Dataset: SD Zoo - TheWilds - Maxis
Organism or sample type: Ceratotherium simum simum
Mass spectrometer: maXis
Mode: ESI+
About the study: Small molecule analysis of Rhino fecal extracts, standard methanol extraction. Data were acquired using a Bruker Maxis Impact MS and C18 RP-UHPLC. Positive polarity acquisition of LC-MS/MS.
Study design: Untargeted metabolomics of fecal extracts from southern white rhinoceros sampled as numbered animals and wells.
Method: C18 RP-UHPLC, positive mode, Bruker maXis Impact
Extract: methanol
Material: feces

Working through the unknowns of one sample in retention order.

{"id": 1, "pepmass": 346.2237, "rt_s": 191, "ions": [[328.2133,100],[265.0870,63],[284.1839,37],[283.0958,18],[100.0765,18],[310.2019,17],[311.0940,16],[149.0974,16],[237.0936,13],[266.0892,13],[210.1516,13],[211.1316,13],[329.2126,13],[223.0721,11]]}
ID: C17H32NO6+; most likely C17H31NO6 as [M+H]+. No structure assigned.

{"id": 2, "pepmass": 257.0819, "rt_s": 200, "ions": [[211.0755,100,"C14H11O2+ (loss of CH2O2)"],[183.0805,33,"C13H11O+ (loss of C2H2O3)"],[165.0720,27,"C13H9+ (loss of C2H4O4)"],[168.0570,20],[155.0879,15,"C12H11+ (loss of C3H2O4)"],[212.0792,11],[193.0652,11,"C14H9O+ (loss of CH2O2 + H2O)"],[137.0977,8],[179.1084,8],[131.0024,8],[81.0727,8],[121.1017,7],[135.1169,7],[181.0667,7,"C13H9O+ (loss of C2H4O3)"]]}
ID: C15H13O4+; most likely C15H12O4 as [M+H]+. No structure assigned.
Chance of each structure for C15H12O4 [M+H]+: 2-pyrano[4,3-c]chromen-9-ylpropanoic acid, CC(C(=O)O)c1ccc2c(c1)C1=COC=CC1=CO2: 0.17 | 2-dibenzo-p-dioxin-2-ylpropanoic acid, CC(C(=O)O)c1ccc2c(c1)Oc1ccccc1O2: 0.04 | other: 0.79

{"id": 3, "pepmass": 190.0506, "rt_s": 205, "ions": [[144.0448,100,"C9H6NO+ (loss of CH2O2)"],[116.0505,84,"C8H6N+ (loss of C2H2O3)"],[162.0556,62,"C9H8NO2+ (loss of CO)"],[89.0397,15,"C7H5+ (loss of C3H3NO3)"],[145.0471,9],[117.0530,8],[163.0600,5],[147.0416,3]]}
ID: Likely Kynurenic acid, O=C(O)c1cc(=O)c2ccccc2[nH]1 (C10H7NO3, [M+H]+). Class: Quinolines and derivatives.
Chance of each structure for C10H7NO3 [M+H]+: Kynurenic acid, O=C(O)c1cc(=O)c2ccccc2[nH]1: 0.77 | other: 0.23
